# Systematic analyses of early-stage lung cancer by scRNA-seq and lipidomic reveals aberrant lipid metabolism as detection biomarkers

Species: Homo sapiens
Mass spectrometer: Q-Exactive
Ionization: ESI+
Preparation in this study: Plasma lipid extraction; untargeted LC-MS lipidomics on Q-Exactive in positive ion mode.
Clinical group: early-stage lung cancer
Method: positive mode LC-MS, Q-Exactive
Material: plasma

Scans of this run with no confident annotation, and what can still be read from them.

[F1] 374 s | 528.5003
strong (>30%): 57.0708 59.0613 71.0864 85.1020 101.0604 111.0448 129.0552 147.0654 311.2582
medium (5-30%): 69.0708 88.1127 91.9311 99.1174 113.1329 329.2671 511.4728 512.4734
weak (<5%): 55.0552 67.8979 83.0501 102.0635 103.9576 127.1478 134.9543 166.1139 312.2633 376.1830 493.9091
Likely formula C32H62O4 ([M+NH4]+, ion C32H66NO4+). Class: Fatty Acyls.
Peak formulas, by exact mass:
  m/z 57.0708 C4H9+
  m/z 69.0708 C5H9+
  m/z 71.0864 C5H11+
  m/z 83.0501 C5H7O+
  m/z 85.1020 C6H13+
  m/z 99.1174 C7H15+
  m/z 101.0604 C5H9O2+
  m/z 111.0448 C6H7O2+
  m/z 113.1329 C8H17+
  m/z 129.0552 C6H9O3+
  m/z 147.0654 C6H11O4+
  m/z 511.4728 C32H63O4+ loss of NH3
Candidates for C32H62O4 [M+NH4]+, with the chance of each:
  bis(11-methyldodecyl) hexanedioate, CC(C)CCCCCCCCCCOC(=O)CCCCC(=O)OCCCCCCCCCCC(C)C, p=16%
  ditridecyl hexanedioate, CCCCCCCCCCCCCOC(=O)CCCCC(=O)OCCCCCCCCCCCCC, p=12%
  other, p=72%

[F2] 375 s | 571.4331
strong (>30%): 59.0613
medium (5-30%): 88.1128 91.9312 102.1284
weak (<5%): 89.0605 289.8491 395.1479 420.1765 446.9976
Small ions: 102.1284 C6H16N+, 88.1128 C5H14N+, 59.0613 C2H7N2+. Candidate ion formulas, none certain: C31H59N2O7+, score 0.17. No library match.

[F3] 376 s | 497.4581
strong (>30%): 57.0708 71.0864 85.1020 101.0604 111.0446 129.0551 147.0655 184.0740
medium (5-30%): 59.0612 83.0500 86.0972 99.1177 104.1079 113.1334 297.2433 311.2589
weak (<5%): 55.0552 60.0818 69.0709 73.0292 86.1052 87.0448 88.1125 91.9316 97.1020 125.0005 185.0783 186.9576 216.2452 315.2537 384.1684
Small ions: 113.1334 C8H17+, 104.1079 C5H14NO+, 99.1177 C7H15+, 86.0972 C5H12N+, 85.1020 C6H13+, 83.0500 C5H7O+, 71.0864 C5H11+, 59.0612 C2H7N2+, 57.0708 C4H9+. No formula scored well. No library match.

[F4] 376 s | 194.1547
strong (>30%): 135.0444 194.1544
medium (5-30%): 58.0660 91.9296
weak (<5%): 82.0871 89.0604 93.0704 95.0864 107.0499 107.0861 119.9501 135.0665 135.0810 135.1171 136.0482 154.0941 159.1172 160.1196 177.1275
Likely formula C12H19NO ([M+H]+, ion C12H20NO+).

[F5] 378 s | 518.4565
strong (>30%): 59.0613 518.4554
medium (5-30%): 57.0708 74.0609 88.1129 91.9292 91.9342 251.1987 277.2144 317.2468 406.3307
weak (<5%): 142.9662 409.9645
Small ions: 88.1129 C5H14N+, 74.0609 C3H8NO+, 59.0613 C2H7N2+, 57.0708 C4H9+. No formula scored well. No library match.

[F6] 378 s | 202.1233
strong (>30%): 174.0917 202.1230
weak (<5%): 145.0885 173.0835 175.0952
[M+H]+ of C13H15NO; best candidate, uncertain: 6-ethoxy-2,4-dimethylquinoline, CCOc1ccc2nc(C)cc(C)c2c1. Class: Quinolines and derivatives.
Peak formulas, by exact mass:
  m/z 174.0917 C11H12NO+ loss of C2H4
  m/z 202.1230 C13H16NO+ precursor
Candidates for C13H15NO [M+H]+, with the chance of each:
  6-ethoxy-2,4-dimethylquinoline, CCOc1ccc2nc(C)cc(C)c2c1, p=67%
  other, p=33%

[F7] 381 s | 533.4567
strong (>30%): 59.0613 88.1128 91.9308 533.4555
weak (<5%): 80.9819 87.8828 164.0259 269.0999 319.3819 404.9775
Best ion formula, uncertain: C32H62NaO4+. Another ion of the same compound would help confirm this. Much of the strong signal is not assigned to this ion.

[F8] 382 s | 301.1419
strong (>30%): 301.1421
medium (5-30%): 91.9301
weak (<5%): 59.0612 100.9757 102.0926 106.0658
Small ions: 106.0658 C7H8N+, 102.0926 C5H12NO+, 59.0612 C2H7N2+. No formula scored well. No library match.

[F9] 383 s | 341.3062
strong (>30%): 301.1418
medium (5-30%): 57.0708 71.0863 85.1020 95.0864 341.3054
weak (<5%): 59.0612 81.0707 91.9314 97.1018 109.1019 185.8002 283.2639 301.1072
The ion is C21H41O3+. Much of the strong signal is not assigned to this ion.

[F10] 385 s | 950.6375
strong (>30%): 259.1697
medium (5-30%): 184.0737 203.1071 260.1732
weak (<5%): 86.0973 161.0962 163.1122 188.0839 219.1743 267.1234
Best ion formula, uncertain: C56H88NO11+.
Peak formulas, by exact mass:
  m/z 203.1071 C13H15O2+
  m/z 259.1697 C17H23O2+

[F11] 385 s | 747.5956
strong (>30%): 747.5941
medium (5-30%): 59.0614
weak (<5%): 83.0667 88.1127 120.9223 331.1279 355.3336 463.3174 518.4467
Small ions: 88.1127 C5H14N+, 59.0614 C2H7N2+. No formula scored well. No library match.

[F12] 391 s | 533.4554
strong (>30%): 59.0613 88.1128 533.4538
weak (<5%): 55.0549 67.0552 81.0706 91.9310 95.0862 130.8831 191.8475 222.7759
The ion is C32H62NaO4+. Another ion of the same compound would help confirm this. Much of the strong signal is not assigned to this ion.

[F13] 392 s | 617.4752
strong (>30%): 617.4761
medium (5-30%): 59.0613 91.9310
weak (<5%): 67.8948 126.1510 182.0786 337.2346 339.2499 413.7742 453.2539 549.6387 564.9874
Best ion formula, uncertain: C36H66NaO6+. Another ion of the same compound would help confirm this.

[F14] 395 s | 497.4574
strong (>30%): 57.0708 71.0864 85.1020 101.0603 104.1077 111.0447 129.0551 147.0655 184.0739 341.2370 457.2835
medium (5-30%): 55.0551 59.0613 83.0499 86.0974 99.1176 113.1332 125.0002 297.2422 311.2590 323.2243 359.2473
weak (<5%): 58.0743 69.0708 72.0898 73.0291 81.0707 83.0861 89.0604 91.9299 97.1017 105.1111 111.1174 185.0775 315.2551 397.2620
Small ions: 113.1332 C8H17+, 104.1077 C5H14NO+, 99.1176 C7H15+, 86.0974 C5H12N+, 85.1020 C6H13+, 71.0864 C5H11+, 59.0613 C2H7N2+, 57.0708 C4H9+, 55.0551 C4H7+. No formula scored well. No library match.

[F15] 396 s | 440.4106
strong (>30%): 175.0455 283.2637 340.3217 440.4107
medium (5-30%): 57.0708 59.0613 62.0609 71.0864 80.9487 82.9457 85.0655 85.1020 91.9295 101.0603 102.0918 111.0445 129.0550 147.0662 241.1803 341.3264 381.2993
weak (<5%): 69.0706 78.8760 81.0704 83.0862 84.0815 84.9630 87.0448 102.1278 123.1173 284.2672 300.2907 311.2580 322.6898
Likely formula C27H53NO3 ([M+H]+, ion C27H54NO3+). This scan alone may not settle the call.
Peak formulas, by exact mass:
  m/z 57.0708 C4H9+
  m/z 62.0609 C2H8NO+
  m/z 69.0706 C5H9+
  m/z 71.0864 C5H11+
  m/z 81.0704 C6H9+
  m/z 83.0862 C6H11+
  m/z 84.0815 C5H10N+
  m/z 85.0655 C5H9O+
  m/z 85.1020 C6H13+
  m/z 87.0448 C4H7O2+
  m/z 101.0603 C5H9O2+
  m/z 102.0918 C5H12NO+
  m/z 102.1278 C6H16N+
  m/z 111.0445 C6H7O2+
  m/z 123.1173 C9H15+
  m/z 129.0550 C6H9O3+
  m/z 241.1803 C14H25O3+ loss of C13H29N
  m/z 283.2637 C18H35O2+ loss of C9H19NO
  m/z 300.2907 C18H38NO2+ loss of C9H16O
  m/z 311.2580 C19H35O3+ loss of C8H19N
  m/z 340.3217 C21H42NO2+ loss of C6H12O
  m/z 440.4107 C27H54NO3+ precursor
Candidates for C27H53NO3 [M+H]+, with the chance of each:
  CCCCCCCCCCCCCCCC(=O)OCCN1C(C)(C)CC(O)CC1(C)C (in silico), p=18%
  other, p=82%

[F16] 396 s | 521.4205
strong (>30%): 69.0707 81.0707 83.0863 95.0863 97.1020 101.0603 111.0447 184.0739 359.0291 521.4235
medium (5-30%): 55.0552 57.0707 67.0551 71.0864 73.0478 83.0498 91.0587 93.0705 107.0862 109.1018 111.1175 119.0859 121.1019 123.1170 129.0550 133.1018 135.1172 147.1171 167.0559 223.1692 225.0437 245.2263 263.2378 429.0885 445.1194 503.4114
Neutral losses: H2O to 503.4114. Small ions: 147.1171 C11H15+, 135.1172 C10H15+, 133.1018 C10H13+, 123.1170 C9H15+, 121.1019 C9H13+, 119.0859 C9H11+, 111.1175 C8H15+, 109.1018 C8H13+, 107.0862 C8H11+, 97.1020 C7H13+, 95.0863 C7H11+, 93.0705 C7H9+, 83.0863 C6H11+, 81.0707 C6H9+, 71.0864 C5H11+, 69.0707 C5H9+, 67.0551 C5H7+, 57.0707 C4H9+, 55.0552 C4H7+. No formula scored well. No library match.
